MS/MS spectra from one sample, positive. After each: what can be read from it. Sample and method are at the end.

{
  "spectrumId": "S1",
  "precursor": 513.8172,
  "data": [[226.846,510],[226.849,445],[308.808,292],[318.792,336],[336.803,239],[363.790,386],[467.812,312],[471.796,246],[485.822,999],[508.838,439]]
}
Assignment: Likely inorganic or metal-containing ion. Confidence 0.80. CE 30.

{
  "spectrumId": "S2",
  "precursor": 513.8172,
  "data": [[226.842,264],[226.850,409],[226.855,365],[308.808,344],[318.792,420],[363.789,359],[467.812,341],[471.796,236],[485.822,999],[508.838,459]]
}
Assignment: Likely inorganic or metal-containing ion. Confidence 0.80. CE 30.

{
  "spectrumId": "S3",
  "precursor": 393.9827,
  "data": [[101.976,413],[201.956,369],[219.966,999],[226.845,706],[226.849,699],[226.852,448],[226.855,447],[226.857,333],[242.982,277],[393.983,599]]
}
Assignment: Likely inorganic or metal-containing ion. Confidence 0.80. CE 30.

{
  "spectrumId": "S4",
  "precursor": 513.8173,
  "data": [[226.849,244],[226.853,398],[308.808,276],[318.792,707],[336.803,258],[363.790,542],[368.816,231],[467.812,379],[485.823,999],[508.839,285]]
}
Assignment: Likely inorganic or metal-containing ion. Confidence 0.80. CE 30.

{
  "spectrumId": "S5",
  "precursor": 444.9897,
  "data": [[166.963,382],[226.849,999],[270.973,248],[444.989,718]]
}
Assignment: Likely inorganic or metal-containing ion. Confidence 0.80. CE 30.

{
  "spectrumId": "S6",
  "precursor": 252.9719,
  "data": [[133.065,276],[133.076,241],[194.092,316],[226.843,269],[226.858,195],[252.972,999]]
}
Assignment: Likely inorganic or metal-containing ion. A better scan would help confirm this. Confidence 0.78. CE 30.

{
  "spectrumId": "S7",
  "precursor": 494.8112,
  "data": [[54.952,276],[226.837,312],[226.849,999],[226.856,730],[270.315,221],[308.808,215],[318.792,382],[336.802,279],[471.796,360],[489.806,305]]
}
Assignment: Likely inorganic or metal-containing ion. Confidence 0.80. CE 30.

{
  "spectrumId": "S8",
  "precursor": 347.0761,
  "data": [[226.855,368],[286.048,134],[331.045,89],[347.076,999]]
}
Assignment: Ion C17H15O8+, likely [M+H]+ of C17H14O8; structure open. CE 30.

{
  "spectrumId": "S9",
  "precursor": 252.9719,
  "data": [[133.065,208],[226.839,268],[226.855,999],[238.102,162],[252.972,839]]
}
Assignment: Likely inorganic or metal-containing ion. Confidence 0.65. CE 30.

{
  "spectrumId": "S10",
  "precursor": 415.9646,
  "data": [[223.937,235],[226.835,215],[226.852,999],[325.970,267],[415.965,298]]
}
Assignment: Likely inorganic or metal-containing ion. Confidence 0.65. CE 30.

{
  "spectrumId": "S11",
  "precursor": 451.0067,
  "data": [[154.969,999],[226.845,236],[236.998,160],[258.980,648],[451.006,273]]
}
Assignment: Likely inorganic or metal-containing ion. Confidence 0.80. CE 30.

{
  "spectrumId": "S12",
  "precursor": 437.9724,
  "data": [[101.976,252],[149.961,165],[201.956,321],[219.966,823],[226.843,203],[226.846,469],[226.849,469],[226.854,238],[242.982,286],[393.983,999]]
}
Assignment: Likely inorganic or metal-containing ion. Confidence 0.80. CE 30.

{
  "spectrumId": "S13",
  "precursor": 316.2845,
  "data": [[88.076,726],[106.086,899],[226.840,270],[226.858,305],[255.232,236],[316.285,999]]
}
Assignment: Ion C18H38NO3+, likely [M+H]+ of C18H37NO3; structure open. Confidence 0.87. CE 30.
Peaks: 88.076 = C4H10NO+ | 106.086 = C4H12NO2+ | 255.232 = C16H31O2+ | 316.285 = C18H38NO3+ precursor

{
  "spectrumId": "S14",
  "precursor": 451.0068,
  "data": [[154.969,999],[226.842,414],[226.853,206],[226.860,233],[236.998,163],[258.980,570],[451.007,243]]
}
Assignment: Likely inorganic or metal-containing ion. Confidence 0.80. CE 30.

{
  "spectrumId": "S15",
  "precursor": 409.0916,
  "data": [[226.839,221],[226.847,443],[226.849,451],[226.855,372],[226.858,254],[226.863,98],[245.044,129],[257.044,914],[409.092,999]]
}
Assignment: Ion C22H17O8+, likely [M+H]+ of C22H16O8; structure open. CE 30.
